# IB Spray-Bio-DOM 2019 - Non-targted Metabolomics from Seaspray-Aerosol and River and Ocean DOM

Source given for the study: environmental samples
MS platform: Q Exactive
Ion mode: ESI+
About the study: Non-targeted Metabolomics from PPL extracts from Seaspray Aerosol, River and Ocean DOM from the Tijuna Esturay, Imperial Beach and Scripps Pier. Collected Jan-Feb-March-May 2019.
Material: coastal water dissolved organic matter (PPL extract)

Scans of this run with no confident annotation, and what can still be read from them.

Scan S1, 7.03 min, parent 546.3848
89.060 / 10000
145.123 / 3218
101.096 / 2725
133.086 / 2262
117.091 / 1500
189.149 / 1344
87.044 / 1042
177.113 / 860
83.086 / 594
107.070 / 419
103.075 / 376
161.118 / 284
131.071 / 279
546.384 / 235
Tentative composition C25H56NO11+. This ion alone may not settle the call.
Peak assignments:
83.086 C6H11+
87.044 C4H7O2+
89.060 C4H9O2+
101.096 C6H13O+
107.070 C4H11O3+
117.091 C6H13O2+
145.123 C8H17O2+
177.113 C8H17O4+
189.149 C10H21O3+
546.384 C25H56NO11+ precursor

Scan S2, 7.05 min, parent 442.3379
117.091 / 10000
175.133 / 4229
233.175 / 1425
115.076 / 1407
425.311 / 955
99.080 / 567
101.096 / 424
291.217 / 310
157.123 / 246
[M+NH4]+ of C21H44O8; best candidate, uncertain: PPG (7), CC(O)COC(C)COC(C)COC(C)COC(C)COC(C)COC(C)CO. Class: Organooxygen compounds.
Peak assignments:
99.080 C6H11O+
101.096 C6H13O+
115.076 C6H11O2+
117.091 C6H13O2+
175.133 C9H19O3+
233.175 C12H25O4+
425.311 C21H45O8+ (NH3 lost)
Structure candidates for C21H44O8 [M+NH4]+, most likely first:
0.67 PPG (7), CC(O)COC(C)COC(C)COC(C)COC(C)COC(C)COC(C)CO
0.04 CC(O)COCC(C)OCC(C)OCC(C)OCC(C)OCC(C)OCC(C)O
0.29 other

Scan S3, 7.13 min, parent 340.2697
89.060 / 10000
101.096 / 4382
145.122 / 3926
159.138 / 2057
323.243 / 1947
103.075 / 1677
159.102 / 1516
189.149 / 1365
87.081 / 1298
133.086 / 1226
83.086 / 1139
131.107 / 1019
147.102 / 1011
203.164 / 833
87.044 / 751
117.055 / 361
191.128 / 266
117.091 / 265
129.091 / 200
[M+NH4]+ of C16H34O6; a weak lead is 2-[2-[4-[2-(2-butoxyethoxy)ethoxy]butoxy]ethoxy]ethanol, CCCCOCCOCCOCCCCOCCOCCO or something close to it. Class: Organooxygen compounds.
Peak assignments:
83.086 C6H11+
87.044 C4H7O2+
87.081 C5H11O+
89.060 C4H9O2+
101.096 C6H13O+
103.075 C5H11O2+
131.107 C7H15O2+
145.122 C8H17O2+
147.102 C7H15O3+
159.102 C8H15O3+
159.138 C9H19O2+
323.243 C16H35O6+ (NH3 lost)

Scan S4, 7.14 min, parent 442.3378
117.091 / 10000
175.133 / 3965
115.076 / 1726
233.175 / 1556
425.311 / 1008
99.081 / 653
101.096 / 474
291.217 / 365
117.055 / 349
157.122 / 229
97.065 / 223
[M+NH4]+ of C21H44O8; best candidate, uncertain: PPG (7), CC(O)COC(C)COC(C)COC(C)COC(C)COC(C)COC(C)CO. Class: Organooxygen compounds.
Peak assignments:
99.081 C6H11O+
101.096 C6H13O+
115.076 C6H11O2+
117.091 C6H13O2+
175.133 C9H19O3+
233.175 C12H25O4+
425.311 C21H45O8+ (NH3 lost)
Structure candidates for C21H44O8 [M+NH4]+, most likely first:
0.67 PPG (7), CC(O)COC(C)COC(C)COC(C)COC(C)COC(C)COC(C)CO
0.04 CC(O)COCC(C)OCC(C)OCC(C)OCC(C)OCC(C)OCC(C)O
0.29 other

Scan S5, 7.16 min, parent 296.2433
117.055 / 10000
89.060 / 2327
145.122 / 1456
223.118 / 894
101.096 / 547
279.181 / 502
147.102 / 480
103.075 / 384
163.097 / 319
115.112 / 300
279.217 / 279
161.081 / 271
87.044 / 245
Ion C14H34NO5+, likely [M+NH4]+ of C14H30O5; structure open.
Peak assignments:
89.060 C4H9O2+
101.096 C6H13O+
117.055 C5H9O3+
145.122 C8H17O2+
147.102 C7H15O3+

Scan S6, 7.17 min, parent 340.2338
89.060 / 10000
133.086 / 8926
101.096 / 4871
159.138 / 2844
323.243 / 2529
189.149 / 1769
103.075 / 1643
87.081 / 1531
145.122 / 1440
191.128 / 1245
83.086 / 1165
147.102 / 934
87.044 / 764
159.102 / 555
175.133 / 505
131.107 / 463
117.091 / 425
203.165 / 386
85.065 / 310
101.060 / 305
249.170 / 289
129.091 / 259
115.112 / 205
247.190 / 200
Ion C15H34NO7+, likely [M+NH4]+ of C15H30O7; structure open.
Peak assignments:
83.086 C6H11+
87.044 C4H7O2+
87.081 C5H11O+
89.060 C4H9O2+
101.096 C6H13O+
103.075 C5H11O2+
117.091 C6H13O2+
131.107 C7H15O2+
145.122 C8H17O2+
147.102 C7H15O3+
159.102 C8H15O3+
159.138 C9H19O2+
175.133 C9H19O3+
189.149 C10H21O3+
191.128 C9H19O4+

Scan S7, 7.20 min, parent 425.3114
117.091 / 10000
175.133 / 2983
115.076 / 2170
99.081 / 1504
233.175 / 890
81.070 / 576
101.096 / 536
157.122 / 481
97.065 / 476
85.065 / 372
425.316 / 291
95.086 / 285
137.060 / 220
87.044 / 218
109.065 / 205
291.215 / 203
Likely PPG (7), CC(O)COC(C)COC(C)COC(C)COC(C)COC(C)COC(C)CO or a close isomer (C21H44O8, [M+H]+). Class: Organooxygen compounds.
Peak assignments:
81.070 C6H9+
97.065 C6H9O+
99.081 C6H11O+
101.096 C6H13O+
115.076 C6H11O2+
117.091 C6H13O2+
157.122 C9H17O2+
175.133 C9H19O3+
233.175 C12H25O4+
425.316 C21H45O8+ precursor
Structure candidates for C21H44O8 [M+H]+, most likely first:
0.30 PPG (7), CC(O)COC(C)COC(C)COC(C)COC(C)COC(C)COC(C)CO
0.05 CC(O)COCC(C)OCC(C)OCC(C)OCC(C)OCC(C)OCC(C)O
0.04 OCCCOCCCOCCCOCCCOCCCOCCCOCCCO
0.61 other

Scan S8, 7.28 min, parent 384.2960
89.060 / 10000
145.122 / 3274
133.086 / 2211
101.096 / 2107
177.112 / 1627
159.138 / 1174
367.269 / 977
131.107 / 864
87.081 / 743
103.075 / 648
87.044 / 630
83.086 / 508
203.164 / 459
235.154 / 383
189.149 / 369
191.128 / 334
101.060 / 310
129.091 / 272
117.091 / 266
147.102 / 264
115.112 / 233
[M+NH4]+ of C18H38O7; a weak lead is CCCCCCOCCOCCOCCOCCOCCOCCO or something close to it. Class: Organooxygen compounds.
Peak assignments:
83.086 C6H11+
87.044 C4H7O2+
87.081 C5H11O+
89.060 C4H9O2+
101.096 C6H13O+
103.075 C5H11O2+
131.107 C7H15O2+
145.122 C8H17O2+
159.138 C9H19O2+
177.112 C8H17O4+
203.164 C11H23O3+
367.269 C18H39O7+ (NH3 lost)

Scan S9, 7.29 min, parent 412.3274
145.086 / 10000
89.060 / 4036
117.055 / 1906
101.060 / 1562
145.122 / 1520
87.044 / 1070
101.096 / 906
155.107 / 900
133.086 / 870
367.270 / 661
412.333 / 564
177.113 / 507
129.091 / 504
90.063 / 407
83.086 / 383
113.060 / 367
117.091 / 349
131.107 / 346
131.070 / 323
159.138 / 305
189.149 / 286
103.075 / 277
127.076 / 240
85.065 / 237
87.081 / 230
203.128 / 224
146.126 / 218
Ion C20H46NO7+, likely [M+NH4]+ of C20H42O7; structure open.
Peak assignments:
87.044 C4H7O2+
89.060 C4H9O2+
101.060 C5H9O2+
101.096 C6H13O+
117.055 C5H9O3+
129.091 C7H13O2+
145.086 C7H13O3+
145.122 C8H17O2+
155.107 C9H15O2+
177.113 C8H17O4+
367.270 C18H39O7+ (C2H7N lost)

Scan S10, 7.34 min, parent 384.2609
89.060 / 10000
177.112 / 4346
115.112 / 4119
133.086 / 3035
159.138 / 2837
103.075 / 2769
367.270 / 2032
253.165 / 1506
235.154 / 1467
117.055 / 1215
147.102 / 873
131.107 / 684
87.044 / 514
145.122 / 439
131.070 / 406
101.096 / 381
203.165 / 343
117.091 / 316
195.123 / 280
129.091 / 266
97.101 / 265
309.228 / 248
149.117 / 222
Ion C17H38NO8+, likely [M+NH4]+ of C17H34O8; structure open. A better scan would help confirm this.
Peak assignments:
87.044 C4H7O2+
89.060 C4H9O2+
103.075 C5H11O2+
115.112 C7H15O+
117.055 C5H9O3+
131.070 C6H11O3+
131.107 C7H15O2+
145.122 C8H17O2+
147.102 C7H15O3+
159.138 C9H19O2+
177.112 C8H17O4+
235.154 C11H23O5+
253.165 C11H25O6+
Structure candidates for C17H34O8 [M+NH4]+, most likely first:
0.43 CCCCOCCOCCOCCOCCOCCOCC(=O)OC
0.57 other

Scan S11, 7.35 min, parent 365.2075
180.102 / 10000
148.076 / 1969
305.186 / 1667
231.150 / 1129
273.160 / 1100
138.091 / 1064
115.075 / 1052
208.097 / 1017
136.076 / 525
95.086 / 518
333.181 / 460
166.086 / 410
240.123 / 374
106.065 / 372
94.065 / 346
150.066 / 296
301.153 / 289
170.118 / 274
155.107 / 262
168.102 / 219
Ion C19H29N2O5+, likely [M+H]+ of C19H28N2O5; structure open.
Peak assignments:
95.086 C7H11+
115.075 C6H11O2+
136.076 C8H10NO+
138.091 C8H12NO+
148.076 C9H10NO+
166.086 C9H12NO2+
180.102 C10H14NO2+
208.097 C11H14NO3+
231.150 C14H19N2O+
273.160 C16H21N2O2+ (C3H8O3 lost)
305.186 C17H25N2O3+ (C2H4O2 lost)
333.181 C18H25N2O4+ (CH4O lost)

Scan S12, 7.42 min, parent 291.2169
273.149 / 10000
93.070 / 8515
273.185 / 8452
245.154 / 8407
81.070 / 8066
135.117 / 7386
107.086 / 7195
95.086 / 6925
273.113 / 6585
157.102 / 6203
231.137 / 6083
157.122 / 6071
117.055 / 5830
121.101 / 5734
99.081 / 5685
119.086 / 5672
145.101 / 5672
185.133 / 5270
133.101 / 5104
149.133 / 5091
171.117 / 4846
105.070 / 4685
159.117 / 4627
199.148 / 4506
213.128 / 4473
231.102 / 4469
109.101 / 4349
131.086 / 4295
Tentative composition C15H31O5+. A better scan would help confirm this.
Peak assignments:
81.070 C6H9+
93.070 C7H9+
95.086 C7H11+
99.081 C6H11O+
105.070 C8H9+
107.086 C8H11+
109.101 C8H13+
117.055 C5H9O3+
119.086 C9H11+
121.101 C9H13+
131.086 C10H11+
135.117 C10H15+
145.101 C11H13+
149.133 C11H17+
157.102 C12H13+
157.122 C9H17O2+
159.117 C12H15+

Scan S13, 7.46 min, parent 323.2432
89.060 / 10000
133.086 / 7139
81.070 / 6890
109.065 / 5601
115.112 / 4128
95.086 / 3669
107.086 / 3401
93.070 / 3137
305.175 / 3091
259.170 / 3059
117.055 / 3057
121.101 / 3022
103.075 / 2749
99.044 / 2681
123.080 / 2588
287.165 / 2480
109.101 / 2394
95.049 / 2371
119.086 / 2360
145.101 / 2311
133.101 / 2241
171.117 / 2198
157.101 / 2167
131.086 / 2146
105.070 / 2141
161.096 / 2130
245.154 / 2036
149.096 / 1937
Tentative composition C16H35O6+.
Peak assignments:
81.070 C6H9+
89.060 C4H9O2+
93.070 C7H9+
95.049 C6H7O+
95.086 C7H11+
99.044 C5H7O2+
103.075 C5H11O2+
105.070 C8H9+
107.086 C8H11+
109.065 C7H9O+
109.101 C8H13+
115.112 C7H15O+
117.055 C5H9O3+
119.086 C9H11+
121.101 C9H13+
123.080 C8H11O+
131.086 C10H11+
145.101 C11H13+
149.096 C10H13O+
157.101 C12H13+
161.096 C11H13O+
171.117 C13H15+

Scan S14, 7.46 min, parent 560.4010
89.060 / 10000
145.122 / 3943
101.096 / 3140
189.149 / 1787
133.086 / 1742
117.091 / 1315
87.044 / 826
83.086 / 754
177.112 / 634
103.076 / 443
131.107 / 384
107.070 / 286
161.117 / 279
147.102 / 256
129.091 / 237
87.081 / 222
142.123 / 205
Tentative composition C26H58NO11+.
Peak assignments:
83.086 C6H11+
87.044 C4H7O2+
89.060 C4H9O2+
101.096 C6H13O+
103.076 C5H11O2+
117.091 C6H13O2+
145.122 C8H17O2+
177.112 C8H17O4+
189.149 C10H21O3+

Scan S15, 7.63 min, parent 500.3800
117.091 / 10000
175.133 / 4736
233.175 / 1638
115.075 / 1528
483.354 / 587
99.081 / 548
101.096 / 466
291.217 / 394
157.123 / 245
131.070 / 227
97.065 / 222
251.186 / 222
Likely PPG (8), CC(O)COC(C)COC(C)COC(C)COC(C)COC(C)COC(C)COC(C)CO (C24H50O9, [M+NH4]+). Class: Organooxygen compounds.
Peak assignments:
99.081 C6H11O+
101.096 C6H13O+
115.075 C6H11O2+
117.091 C6H13O2+
175.133 C9H19O3+
233.175 C12H25O4+
483.354 C24H51O9+ (NH3 lost)
Structure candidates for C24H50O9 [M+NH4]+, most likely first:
0.77 PPG (8), CC(O)COC(C)COC(C)COC(C)COC(C)COC(C)COC(C)COC(C)CO
0.05 OCCCOCCCOCCCOCCCOCCCOCCCOCCCOCCCO
0.04 CC(O)COC(C)COC(C)COC(C)COCC(C)OCC(C)OCC(C)OCC(C)O
0.14 other

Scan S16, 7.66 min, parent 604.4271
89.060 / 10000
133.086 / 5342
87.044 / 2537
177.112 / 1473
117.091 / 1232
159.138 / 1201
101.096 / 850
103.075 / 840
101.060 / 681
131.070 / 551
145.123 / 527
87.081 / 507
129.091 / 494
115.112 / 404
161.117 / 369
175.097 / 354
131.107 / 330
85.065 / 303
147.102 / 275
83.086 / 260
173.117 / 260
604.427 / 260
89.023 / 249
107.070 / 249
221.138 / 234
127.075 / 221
Ion C28H62NO12+, likely [M+NH4]+ of C28H58O12; structure open. Class: Organooxygen compounds.
Peak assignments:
87.044 C4H7O2+
87.081 C5H11O+
89.060 C4H9O2+
101.060 C5H9O2+
101.096 C6H13O+
103.075 C5H11O2+
115.112 C7H15O+
117.091 C6H13O2+
129.091 C7H13O2+
131.070 C6H11O3+
145.123 C8H17O2+
159.138 C9H19O2+
177.112 C8H17O4+
604.427 C28H62NO12+ precursor
Structure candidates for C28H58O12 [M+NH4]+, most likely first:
0.09 CC(CO)OCC(C)OCC(C)OCC(C)OCC(C)OCC(C)OCCOCCOCCOCCOCCO (in silico)
0.04 CC(O)COC(C)COC(C)COC(C)COC(C)COC(C)COCCOCCOCCOCCOCCO (in silico)
0.87 other

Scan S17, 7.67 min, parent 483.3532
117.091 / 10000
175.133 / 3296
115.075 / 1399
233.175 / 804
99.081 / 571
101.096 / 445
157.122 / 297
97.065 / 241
[M+H]+ of C24H50O9; best candidate, uncertain: PPG (8), CC(O)COC(C)COC(C)COC(C)COC(C)COC(C)COC(C)COC(C)CO. Class: Organooxygen compounds.
Peak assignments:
99.081 C6H11O+
101.096 C6H13O+
115.075 C6H11O2+
117.091 C6H13O2+
175.133 C9H19O3+
233.175 C12H25O4+
Structure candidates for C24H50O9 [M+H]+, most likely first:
0.63 PPG (8), CC(O)COC(C)COC(C)COC(C)COC(C)COC(C)COC(C)COC(C)CO
0.06 CC(O)COC(C)COC(C)COC(C)COCC(C)OCC(C)OCC(C)OCC(C)O
0.06 OCCCOCCCOCCCOCCCOCCCOCCCOCCCOCCCO
0.25 other

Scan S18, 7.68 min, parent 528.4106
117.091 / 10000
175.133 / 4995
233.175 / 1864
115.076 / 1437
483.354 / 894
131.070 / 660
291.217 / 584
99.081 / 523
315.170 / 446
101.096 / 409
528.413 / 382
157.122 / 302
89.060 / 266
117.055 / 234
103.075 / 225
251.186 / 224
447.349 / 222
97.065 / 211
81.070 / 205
Ion C26H58NO9+, likely [M+NH4]+ of C26H54O9; structure open. Class: Organooxygen compounds.
Peak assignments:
99.081 C6H11O+
101.096 C6H13O+
115.076 C6H11O2+
117.091 C6H13O2+
131.070 C6H11O3+
175.133 C9H19O3+
233.175 C12H25O4+
483.354 C24H51O9+ (C2H7N lost)
528.413 C26H58NO9+ precursor
Structure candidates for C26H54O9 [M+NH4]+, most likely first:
0.24 CCOCC(C)OCC(C)OCC(C)OCC(C)OCC(C)OCC(C)OCC(C)OCC(C)O
0.15 CCOC(C)COC(C)COC(C)COC(C)COC(C)COC(C)COC(C)COC(C)CO
0.61 other

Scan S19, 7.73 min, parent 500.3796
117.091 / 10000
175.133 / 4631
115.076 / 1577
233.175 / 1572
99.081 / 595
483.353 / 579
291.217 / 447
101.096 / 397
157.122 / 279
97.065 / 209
Likely PPG (8), CC(O)COC(C)COC(C)COC(C)COC(C)COC(C)COC(C)COC(C)CO (C24H50O9, [M+NH4]+). Class: Organooxygen compounds.
Peak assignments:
99.081 C6H11O+
115.076 C6H11O2+
117.091 C6H13O2+
175.133 C9H19O3+
233.175 C12H25O4+
483.353 C24H51O9+ (NH3 lost)
Structure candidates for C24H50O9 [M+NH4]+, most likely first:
0.77 PPG (8), CC(O)COC(C)COC(C)COC(C)COC(C)COC(C)COC(C)COC(C)CO
0.05 OCCCOCCCOCCCOCCCOCCCOCCCOCCCOCCCO
0.04 CC(O)COC(C)COC(C)COC(C)COCC(C)OCC(C)OCC(C)OCC(C)O
0.14 other
